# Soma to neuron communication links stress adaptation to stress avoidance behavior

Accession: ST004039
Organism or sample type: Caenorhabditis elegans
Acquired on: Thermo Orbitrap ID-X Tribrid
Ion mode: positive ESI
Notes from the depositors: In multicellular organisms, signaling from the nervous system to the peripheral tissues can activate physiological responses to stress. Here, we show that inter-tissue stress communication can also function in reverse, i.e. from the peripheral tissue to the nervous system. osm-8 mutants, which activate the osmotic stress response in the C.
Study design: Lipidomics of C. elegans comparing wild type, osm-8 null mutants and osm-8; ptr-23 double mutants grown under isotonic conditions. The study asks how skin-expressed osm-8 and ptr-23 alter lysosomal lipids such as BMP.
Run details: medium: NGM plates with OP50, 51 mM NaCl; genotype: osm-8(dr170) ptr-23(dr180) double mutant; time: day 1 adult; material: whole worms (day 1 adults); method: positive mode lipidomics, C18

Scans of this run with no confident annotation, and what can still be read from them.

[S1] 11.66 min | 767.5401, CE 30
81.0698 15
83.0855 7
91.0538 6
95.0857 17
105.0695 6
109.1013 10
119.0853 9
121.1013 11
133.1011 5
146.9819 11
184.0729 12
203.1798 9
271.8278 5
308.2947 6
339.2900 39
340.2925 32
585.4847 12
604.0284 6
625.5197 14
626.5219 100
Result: Tentative composition C43H77NO8P+. What was isolated is the M+1 isotope of that ion.

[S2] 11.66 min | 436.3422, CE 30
130.2784 31
149.0239 100 C8H5O3+
167.0338 30 C8H7O4+
207.2112 27 C15H27+
334.6382 25
Result: Ion formula C26H46NO4+; adduct and structure open. Likely class: Benzene and substituted derivatives. Estimated probability 0.96.
Structure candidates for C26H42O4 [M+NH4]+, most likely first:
Dinonyl phthalate, CCCCCCCCCOC(=O)c1ccccc1C(=O)OCCCCCCCCC: 9%
2-octadecoxycarbonylbenzoic acid, CCCCCCCCCCCCCCCCCCOC(=O)c1ccccc1C(=O)O: 4%
Octyl decyl phthalate, CCCCCCCCCCOC(=O)c1ccccc1C(=O)OCCCCCCCC: 3%
something else: 84%

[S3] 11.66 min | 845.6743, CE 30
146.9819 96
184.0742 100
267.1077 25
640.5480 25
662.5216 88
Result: Tentative composition C47H94N2O8P+. This scan alone may not settle the call.

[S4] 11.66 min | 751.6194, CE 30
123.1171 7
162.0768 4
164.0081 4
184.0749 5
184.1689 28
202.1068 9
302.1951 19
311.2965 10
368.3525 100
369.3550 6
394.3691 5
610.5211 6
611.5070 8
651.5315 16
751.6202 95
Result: Formula candidates: C44H83N2O7+ (59% of fragment height). Assuming C44H83N2O7+: peaks explained: 651.5315 C38H71N2O6+, 368.3525 C23H46NO2+, 302.1951 C15H28NO5+, 202.1068 C9H16NO4+, 184.1689 C11H22NO+, 184.0749 C12H10NO+, 162.0768 C6H12NO4+, 123.1171 C9H15+.

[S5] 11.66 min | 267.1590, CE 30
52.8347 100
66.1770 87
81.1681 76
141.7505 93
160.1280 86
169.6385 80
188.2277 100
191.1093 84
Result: Tentative composition C15H23O4+. This scan alone may not settle the call. Some main peaks are unassigned, so the spectrum may be mixed.

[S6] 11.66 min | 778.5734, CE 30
107.0850 3
121.1017 3
184.0528 5
184.0732 100 C5H15NO4P+
353.3056 9
418.7240 3
490.3305 6
637.5182 13 C42H69O4+ (loss of C3H12NO3P)
Result: Tentative composition C45H81NO7P+. This scan alone may not settle the call. Estimated probability 0.79.

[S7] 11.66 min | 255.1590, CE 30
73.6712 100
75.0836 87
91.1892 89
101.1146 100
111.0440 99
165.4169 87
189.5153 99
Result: Tentative composition C14H23O4+. This scan alone may not settle the call. Some main peaks are unassigned, so the spectrum may be mixed. The spectrum may be mixed.

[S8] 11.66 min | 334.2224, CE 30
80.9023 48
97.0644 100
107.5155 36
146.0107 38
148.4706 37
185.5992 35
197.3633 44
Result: Tentative composition C16H32NO6+. This scan alone may not settle the call. Some main peaks are unassigned, so the spectrum may be mixed. The spectrum may be mixed.

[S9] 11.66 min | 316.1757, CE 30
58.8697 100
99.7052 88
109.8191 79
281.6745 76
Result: Tentative composition C15H26NO6+. This ion alone may not settle the call. Some main peaks are unassigned, so the spectrum may be mixed. The spectrum may be mixed.

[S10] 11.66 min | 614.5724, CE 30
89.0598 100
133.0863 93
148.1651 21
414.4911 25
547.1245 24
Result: Tentative composition C37H76NO5+. This scan alone may not settle the call. Estimated probability 0.77. The spectrum may be mixed.

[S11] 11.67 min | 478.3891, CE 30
88.1118 100 C5H14N+
99.0443 24 C5H7O2+
301.2836 20
446.1341 25
Result: Tentative composition C29H52NO4+. Likely class: Steroids and steroid derivatives. Estimated probability 0.79. The spectrum may be mixed.

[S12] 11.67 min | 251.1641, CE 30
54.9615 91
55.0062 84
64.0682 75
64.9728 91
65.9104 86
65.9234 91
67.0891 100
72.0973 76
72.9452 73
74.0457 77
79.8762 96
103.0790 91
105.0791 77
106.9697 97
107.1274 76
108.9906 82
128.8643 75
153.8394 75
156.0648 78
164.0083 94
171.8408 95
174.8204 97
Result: Tentative composition C15H23O3+. This scan alone may not settle the call. Some main peaks are unassigned, so the spectrum may be mixed.

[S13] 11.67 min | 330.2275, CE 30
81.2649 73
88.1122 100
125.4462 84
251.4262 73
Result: Tentative composition C17H32NO5+. This scan alone may not settle the call. Some main peaks are unassigned, so the spectrum may be mixed. The spectrum may be mixed.

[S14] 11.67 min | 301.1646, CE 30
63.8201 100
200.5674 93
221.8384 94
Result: Tentative composition C15H25O6+. This ion alone may not settle the call. Some main peaks are unassigned, so the spectrum may be mixed.

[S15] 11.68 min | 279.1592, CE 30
51.0770 9
56.0390 8
85.9863 9
149.0232 100 C8H5O3+ (loss of C8H18O)
265.9263 9
Result: Tentative composition C16H23O4+. Likely class: Benzene and substituted derivatives. Estimated probability 0.89.
Structure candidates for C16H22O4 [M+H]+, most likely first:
Dibutyl phthalate, CCCCOC(=O)c1ccccc1C(=O)OCCCC: 26%
Octyl hydrogen phthalate, CCCCCCCCOC(=O)c1ccccc1C(=O)O: 4%
Diisobutyl phthalate, CC(C)COC(=O)c1ccccc1C(=O)OCC(C)C: 4%
something else: 66%

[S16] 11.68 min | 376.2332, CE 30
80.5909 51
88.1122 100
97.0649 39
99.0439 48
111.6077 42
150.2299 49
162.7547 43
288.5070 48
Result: Tentative composition C18H34NO7+. This scan alone may not settle the call. Some main peaks are unassigned, so the spectrum may be mixed.
